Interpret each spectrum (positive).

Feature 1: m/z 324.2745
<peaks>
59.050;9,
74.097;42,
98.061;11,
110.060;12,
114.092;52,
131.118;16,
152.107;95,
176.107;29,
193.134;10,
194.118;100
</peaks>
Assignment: By mass alone: 131.118 C6H15N2O+, 114.092 C6H12NO+, 110.060 C6H8NO+, 98.061 C5H8NO+, 74.097 C4H12N+, 59.050 C3H7O+. tR 224 s.

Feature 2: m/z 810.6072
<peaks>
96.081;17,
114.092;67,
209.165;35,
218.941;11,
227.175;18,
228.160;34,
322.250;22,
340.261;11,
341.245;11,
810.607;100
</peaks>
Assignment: C42H80N7O8+; most likely C42H79N7O8 as [M+H]+. No structure assigned. tR 241 s.
Chance of each structure for C42H79N7O8 [M+H]+: NCCCCCC(=O)NCCCCCC(=O)NCCCCCC(=O)NCCCCCC(=O)NCCCCCC(=O)NCCCCCC(=O)NCCCCCC(=O)O (in silico): 0.17; not listed: 0.83
Peaks: 810.607 C42H80N7O8+ (precursor); 341.245 C18H33N2O4+; 340.261 C18H34N3O3+; 322.250 C18H32N3O2+; 228.160 C12H22NO3+; 209.165 C12H21N2O+; 114.092 C6H12NO+; 96.081 C6H10N+

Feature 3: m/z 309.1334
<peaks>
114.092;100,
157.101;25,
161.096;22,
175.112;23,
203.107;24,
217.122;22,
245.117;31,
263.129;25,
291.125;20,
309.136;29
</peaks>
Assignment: The ion is C16H21O6+. Another ion of the same compound would help confirm this. tR 233 s.
Peaks: 309.136 C16H21O6+ (precursor); 291.125 C16H19O5+ loss of H2O; 263.129 C15H19O4+ loss of CH2O2; 217.122 C14H17O2+ loss of C2H4O4; 203.107 C13H15O2+; 175.112 C12H15O+; 161.096 C11H13O+; 157.101 C12H13+

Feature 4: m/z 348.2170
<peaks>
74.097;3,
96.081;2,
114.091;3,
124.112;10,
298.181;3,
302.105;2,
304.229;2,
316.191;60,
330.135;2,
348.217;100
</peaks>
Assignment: C20H30NO4+; most likely C20H29NO4 as [M+H]+. No structure assigned. tR 228 s.

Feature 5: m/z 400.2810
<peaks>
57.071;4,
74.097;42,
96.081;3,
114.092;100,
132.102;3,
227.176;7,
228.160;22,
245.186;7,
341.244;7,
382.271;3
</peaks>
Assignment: [M+H]+ of C20H37N3O5; best candidate, uncertain: 6-[6-(6-acetamidohexanoylamino)hexanoylamino]hexanoic acid, CC(=O)NCCCCCC(=O)NCCCCCC(=O)NCCCCCC(=O)O. Class: Fatty Acyls. tR 230 s.
Chance of each structure for C20H37N3O5 [M+H]+: 6-[6-(6-acetamidohexanoylamino)hexanoylamino]hexanoic acid, CC(=O)NCCCCCC(=O)NCCCCCC(=O)NCCCCCC(=O)O: 0.58; not listed: 0.42
Peaks: 341.244 C18H33N2O4+ loss of C2H5NO; 245.186 C12H25N2O3+; 228.160 C12H22NO3+; 227.176 C12H23N2O2+; 114.092 C6H12NO+; 74.097 C4H12N+; 57.071 C4H9+

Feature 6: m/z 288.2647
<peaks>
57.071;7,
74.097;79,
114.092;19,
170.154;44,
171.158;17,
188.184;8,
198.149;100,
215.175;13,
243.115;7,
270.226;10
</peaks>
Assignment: By mass alone: 170.154 C10H20NO+, 114.092 C6H12NO+, 74.097 C4H12N+. tR 240 s.

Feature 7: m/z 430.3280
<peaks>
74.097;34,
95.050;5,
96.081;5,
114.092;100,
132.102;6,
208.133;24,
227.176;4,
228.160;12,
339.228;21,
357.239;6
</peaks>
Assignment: Tentative formulas, best first: C22H44N3O5+, score 0.55. Top candidate: [M+H]+ of C22H43N3O5. Under C22H44N3O5+: main product ions: 357.239 C18H33N2O5+, 228.160 C12H22NO3+, 227.176 C12H23N2O2+, 208.133 C12H18NO2+, 132.102 C6H14NO2+, 114.092 C6H12NO+, 96.081 C6H10N+, 95.050 C6H7O+, 74.097 C4H12N+. tR 230 s.

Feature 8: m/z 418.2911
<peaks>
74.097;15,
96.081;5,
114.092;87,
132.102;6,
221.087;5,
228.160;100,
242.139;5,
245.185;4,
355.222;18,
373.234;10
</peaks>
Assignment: Best ion formula, uncertain: C20H40N3O6+. Another ion of the same compound would help confirm this. tR 226 s.
Peaks: 373.234 C18H33N2O6+ loss of C2H7N; 242.139 C12H20NO4+; 228.160 C12H22NO3+; 132.102 C6H14NO2+; 114.092 C6H12NO+; 96.081 C6H10N+; 74.097 C4H12N+

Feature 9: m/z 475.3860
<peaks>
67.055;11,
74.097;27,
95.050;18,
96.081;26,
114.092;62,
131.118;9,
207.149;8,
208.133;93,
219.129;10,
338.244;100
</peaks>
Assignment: By mass alone: 131.118 C6H15N2O+, 114.092 C6H12NO+, 96.081 C6H10N+, 95.050 C6H7O+, 74.097 C4H12N+, 67.055 C5H7+. tR 240 s.

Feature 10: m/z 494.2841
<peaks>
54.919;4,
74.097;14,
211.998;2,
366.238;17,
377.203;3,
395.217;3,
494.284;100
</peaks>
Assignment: C23H41N3NaO7+; most likely C23H41N3O7 as [M+Na]+. No structure assigned. Another ion of the same compound would help confirm this. tR 234 s.
Peaks: 494.284 C23H41N3NaO7+ (precursor); 395.217 C18H32N2NaO6+ loss of C5H9NO; 366.238 C17H33N3NaO4+; 74.097 C4H12N+

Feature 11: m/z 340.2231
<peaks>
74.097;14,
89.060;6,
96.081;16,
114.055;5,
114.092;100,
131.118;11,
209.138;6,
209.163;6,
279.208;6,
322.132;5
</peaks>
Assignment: C17H30N3O4+; most likely C17H29N3O4 as [M+H]+. No structure assigned. tR 222 s.
Peaks: 279.208 C16H27N2O2+ loss of CH3NO2; 131.118 C6H15N2O+; 114.092 C6H12NO+; 114.055 C5H8NO2+; 96.081 C6H10N+; 74.097 C4H12N+

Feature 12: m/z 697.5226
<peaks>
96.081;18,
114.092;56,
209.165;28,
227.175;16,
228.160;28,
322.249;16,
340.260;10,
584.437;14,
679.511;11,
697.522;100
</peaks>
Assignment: [M+H]+ of C36H68N6O7, probably NCCCCCC(=O)NCCCCCC(=O)NCCCCCC(=O)NCCCCCC(=O)NCCCCCC(=O)NCCCCCC(=O)O. tR 225 s.
Chance of each structure for C36H68N6O7 [M+H]+: NCCCCCC(=O)NCCCCCC(=O)NCCCCCC(=O)NCCCCCC(=O)NCCCCCC(=O)NCCCCCC(=O)O: 0.79; not listed: 0.21
Peaks: 697.522 C36H69N6O7+ (precursor); 340.260 C16H32N6O2+•; 322.249 C16H30N6O+•; 228.160 C12H22NO3+; 209.165 C12H21N2O+; 114.092 C6H12NO+; 96.081 C6H10N+

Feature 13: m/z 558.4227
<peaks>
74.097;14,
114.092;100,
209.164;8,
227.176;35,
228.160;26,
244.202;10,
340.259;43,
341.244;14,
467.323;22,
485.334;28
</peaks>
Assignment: Best ion formula, uncertain: C28H56N5O6+. tR 222 s.
Chance of each structure for C28H52N4O6 [M+NH4]+: CC(C)(C)OC(=O)CCCCC(=O)NCCCCCC(=O)NCCCCCC(=O)NCCCCCC(N)=O (in silico): 0.13; not listed: 0.87
Peaks: 485.334 C24H45N4O6+ loss of C4H11N; 341.244 C18H33N2O4+; 228.160 C12H22NO3+; 227.176 C12H23N2O2+; 114.092 C6H12NO+; 74.097 C4H12N+

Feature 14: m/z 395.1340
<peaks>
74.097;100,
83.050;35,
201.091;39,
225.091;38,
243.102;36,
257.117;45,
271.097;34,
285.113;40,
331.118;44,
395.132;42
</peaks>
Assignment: C19H23O9+; most likely C19H22O9 as [M+H]+. No structure assigned. tR 230 s.
Peaks: 395.132 C19H23O9+ (precursor); 285.113 C17H17O4+; 271.097 C16H15O4+; 257.117 C16H17O3+; 243.102 C15H15O3+; 225.091 C15H13O2+; 201.091 C13H13O2+; 83.050 C5H7O+

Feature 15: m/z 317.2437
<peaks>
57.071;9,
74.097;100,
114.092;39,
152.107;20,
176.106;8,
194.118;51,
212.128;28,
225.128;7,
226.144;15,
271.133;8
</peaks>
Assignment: By mass alone: 114.092 C6H12NO+, 74.097 C4H12N+. tR 237 s.

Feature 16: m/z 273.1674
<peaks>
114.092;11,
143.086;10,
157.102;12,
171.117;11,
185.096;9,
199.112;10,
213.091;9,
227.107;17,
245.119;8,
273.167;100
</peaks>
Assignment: The ion is C12H26NaO5+. Another ion of the same compound would help confirm this. tR 232 s.

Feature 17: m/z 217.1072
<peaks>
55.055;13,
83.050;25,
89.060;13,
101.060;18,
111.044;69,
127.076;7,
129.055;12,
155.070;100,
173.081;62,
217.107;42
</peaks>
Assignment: [M+H]+ of C10H16O5; a weak lead is Lactone G (AA-DEG), O=C1CCCCC(=O)OCCOCCO1 or something close to it. tR 228 s.
Chance of each structure for C10H16O5 [M+H]+: Lactone G (AA-DEG), O=C1CCCCC(=O)OCCOCCO1: 0.39; not listed: 0.61
Peaks: 217.107 C10H17O5+ (precursor); 173.081 C8H13O4+ loss of C2H4O; 155.070 C8H11O3+ loss of C2H6O2; 129.055 C6H9O3+ loss of C4H8O2; 127.076 C7H11O2+ loss of C3H6O3; 111.044 C6H7O2+; 101.060 C5H9O2+; 89.060 C4H9O2+; 83.050 C5H7O+; 55.055 C4H7+

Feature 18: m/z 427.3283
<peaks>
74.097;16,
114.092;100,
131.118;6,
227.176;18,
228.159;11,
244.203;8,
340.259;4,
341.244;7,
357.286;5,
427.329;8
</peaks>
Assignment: C22H43N4O4+; most likely C22H42N4O4 as [M+H]+. No structure assigned. tR 241 s.
Chance of each structure for C22H42N4O4 [M+H]+: CCCC(=O)NCCCCCC(=O)NCCCCCC(=O)NCCCCCC(N)=O (in silico): 0.16; not listed: 0.84
Peaks: 427.329 C22H43N4O4+ (precursor); 244.203 C12H26N3O2+; 228.159 C12H22NO3+; 227.176 C12H23N2O2+; 131.118 C6H15N2O+; 114.092 C6H12NO+; 74.097 C4H12N+

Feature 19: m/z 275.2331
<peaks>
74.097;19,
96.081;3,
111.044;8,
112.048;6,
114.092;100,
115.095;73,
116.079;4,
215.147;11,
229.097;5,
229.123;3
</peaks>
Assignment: [M+NH4]+ of C14H27NO3; a weak lead is 6-(octanoylamino)hexanoic acid, CCCCCCCC(=O)NCCCCCC(=O)O or something close to it. tR 242 s.
Chance of each structure for C14H27NO3 [M+NH4]+: 6-(octanoylamino)hexanoic acid, CCCCCCCC(=O)NCCCCCC(=O)O: 0.18; 7-(heptylamino)-7-oxoheptanoic acid, CCCCCCCNC(=O)CCCCCC(=O)O: 0.04; not listed: 0.78
Peaks: 114.092 C6H12NO+; 111.044 C6H7O2+; 74.097 C4H12N+

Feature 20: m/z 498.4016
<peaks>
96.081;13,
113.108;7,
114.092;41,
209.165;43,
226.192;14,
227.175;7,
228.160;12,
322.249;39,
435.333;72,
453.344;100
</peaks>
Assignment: By mass alone: 114.092 C6H12NO+, 113.108 C6H13N2+, 96.081 C6H10N+. tR 228 s.

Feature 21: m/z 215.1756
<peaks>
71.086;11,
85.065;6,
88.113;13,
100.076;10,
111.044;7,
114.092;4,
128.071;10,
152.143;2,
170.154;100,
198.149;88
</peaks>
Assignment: [M+H]+ of C11H22N2O2; best candidate, uncertain: N'-pentylhexanediamide, CCCCCNC(=O)CCCCC(N)=O. Class: Fatty Acyls. tR 239 s.
Chance of each structure for C11H22N2O2 [M+H]+: N'-pentylhexanediamide, CCCCCNC(=O)CCCCC(N)=O: 0.51; N'-(3-methylbutyl)hexanediamide, CC(C)CCNC(=O)CCCCC(N)=O: 0.09; not listed: 0.40
Peaks: 198.149 C11H20NO2+ loss of NH3; 170.154 C10H20NO+ loss of CH3NO; 128.071 C6H10NO2+ loss of C5H13N; 111.044 C6H7O2+; 100.076 C5H10NO+; 88.113 C5H14N+; 85.065 C5H9O+; 71.086 C5H11+

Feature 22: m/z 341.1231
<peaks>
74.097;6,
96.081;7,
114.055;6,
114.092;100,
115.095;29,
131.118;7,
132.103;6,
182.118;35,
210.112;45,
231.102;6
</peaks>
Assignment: Best ion formula, uncertain: C16H21O8+. This scan alone may not settle the call. Much of the strong signal is not assigned to this ion. tR 220 s.

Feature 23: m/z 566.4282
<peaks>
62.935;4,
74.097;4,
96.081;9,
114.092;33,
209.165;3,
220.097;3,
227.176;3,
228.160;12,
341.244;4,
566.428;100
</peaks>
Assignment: By mass alone: 114.092 C6H12NO+, 96.081 C6H10N+, 74.097 C4H12N+. tR 234 s.

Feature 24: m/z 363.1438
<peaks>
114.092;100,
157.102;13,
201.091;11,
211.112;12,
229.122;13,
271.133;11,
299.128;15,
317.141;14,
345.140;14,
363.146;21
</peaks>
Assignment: C19H23O7+; most likely C19H22O7 as [M+H]+. No structure assigned. tR 225 s.

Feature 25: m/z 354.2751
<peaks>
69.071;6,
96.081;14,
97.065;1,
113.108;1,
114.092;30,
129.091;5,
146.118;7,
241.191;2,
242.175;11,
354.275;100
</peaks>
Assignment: Best ion formula, uncertain: C19H36N3O3+. tR 225 s.
Peaks: 354.275 C19H36N3O3+ (precursor); 242.175 C13H24NO3+; 146.118 C7H16NO2+; 129.091 C7H13O2+; 114.092 C6H12NO+; 113.108 C6H13N2+; 97.065 C6H9O+; 96.081 C6H10N+; 69.071 C5H9+

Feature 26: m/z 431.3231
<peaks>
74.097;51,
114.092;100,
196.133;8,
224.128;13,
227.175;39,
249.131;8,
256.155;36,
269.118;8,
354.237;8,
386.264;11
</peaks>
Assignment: By mass alone: 114.092 C6H12NO+, 74.097 C4H12N+. tR 235 s.

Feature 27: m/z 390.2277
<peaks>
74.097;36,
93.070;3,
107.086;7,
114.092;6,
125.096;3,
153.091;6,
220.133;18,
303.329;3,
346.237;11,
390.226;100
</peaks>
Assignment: By mass alone: 125.096 C8H13O+, 114.092 C6H12NO+, 107.086 C8H11+, 93.070 C7H9+, 74.097 C4H12N+. tR 240 s.

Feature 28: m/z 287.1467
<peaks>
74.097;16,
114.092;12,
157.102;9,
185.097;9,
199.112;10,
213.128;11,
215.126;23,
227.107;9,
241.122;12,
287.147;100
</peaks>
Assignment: Reads as calcium adduct ion (CaC12H27N2OS+). tR 231 s.

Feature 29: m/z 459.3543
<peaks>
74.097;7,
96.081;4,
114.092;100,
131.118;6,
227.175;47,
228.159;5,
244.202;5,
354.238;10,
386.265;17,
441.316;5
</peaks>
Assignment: By mass alone: 131.118 C6H15N2O+, 114.092 C6H12NO+, 74.097 C4H12N+. tR 234 s.

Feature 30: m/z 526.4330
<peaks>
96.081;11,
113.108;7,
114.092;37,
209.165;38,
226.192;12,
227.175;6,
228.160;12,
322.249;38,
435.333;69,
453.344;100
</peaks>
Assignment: By mass alone: 114.092 C6H12NO+, 113.108 C6H13N2+, 96.081 C6H10N+. tR 227 s.

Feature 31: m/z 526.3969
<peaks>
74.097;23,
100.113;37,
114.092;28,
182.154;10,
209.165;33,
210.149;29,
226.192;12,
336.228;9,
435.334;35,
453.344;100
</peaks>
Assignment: Best ion formula, uncertain: C27H52N5O5+. This scan alone may not settle the call. tR 243 s.
Chance of each structure for C27H51N5O5 [M+H]+: CCC(=O)NCCCCCC(=O)NCCCCCC(=O)NCCCCCC(=O)NCCCCCC(N)=O (in silico): 0.12; not listed: 0.88
Peaks: 435.334 C24H43N4O3+ loss of C3H9NO2; 226.192 C12H24N3O+; 210.149 C12H20NO2+; 209.165 C12H21N2O+; 182.154 C11H20NO+; 114.092 C6H12NO+; 100.113 C6H14N+; 74.097 C4H12N+

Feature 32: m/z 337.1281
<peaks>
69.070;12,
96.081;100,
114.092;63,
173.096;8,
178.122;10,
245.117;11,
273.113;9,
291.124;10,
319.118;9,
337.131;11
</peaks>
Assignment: The ion is C17H21O7+. This scan alone may not settle the call. Much of the strong signal is not assigned to this ion. tR 219 s.

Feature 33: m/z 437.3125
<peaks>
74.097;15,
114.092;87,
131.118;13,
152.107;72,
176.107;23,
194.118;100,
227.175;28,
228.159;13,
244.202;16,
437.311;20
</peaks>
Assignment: C23H41N4O4+; most likely C23H40N4O4 as [M+H]+. No structure assigned. tR 220 s.
Peaks: 437.311 C23H41N4O4+ (precursor); 244.202 C12H26N3O2+; 227.175 C12H23N2O2+; 194.118 C11H16NO2+; 176.107 C11H14NO+; 152.107 C9H14NO+; 131.118 C6H15N2O+; 114.092 C6H12NO+; 74.097 C4H12N+

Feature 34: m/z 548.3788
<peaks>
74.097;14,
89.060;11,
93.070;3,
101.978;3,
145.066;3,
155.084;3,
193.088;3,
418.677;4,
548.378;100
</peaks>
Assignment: Best ion formula, uncertain: C27H51N5NaO5+. Another ion of the same compound would help confirm this. tR 243 s.
Peaks: 548.378 C27H51N5NaO5+ (precursor); 193.088 C11H13O3+; 145.066 C10H9O+; 93.070 C7H9+; 74.097 C4H12N+

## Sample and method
Source given for the study: environmental samples
Mass spectrometer: Q Exactive HF
Preparation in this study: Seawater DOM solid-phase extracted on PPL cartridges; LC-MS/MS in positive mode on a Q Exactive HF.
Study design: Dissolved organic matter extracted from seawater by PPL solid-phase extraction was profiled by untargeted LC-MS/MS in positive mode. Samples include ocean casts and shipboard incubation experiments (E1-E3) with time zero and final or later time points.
Setting: ocean cast 12
Extract: PPL solid-phase extraction
Material: seawater dissolved organic matter
Method: LC-MS/MS positive mode, Q Exactive HF
Data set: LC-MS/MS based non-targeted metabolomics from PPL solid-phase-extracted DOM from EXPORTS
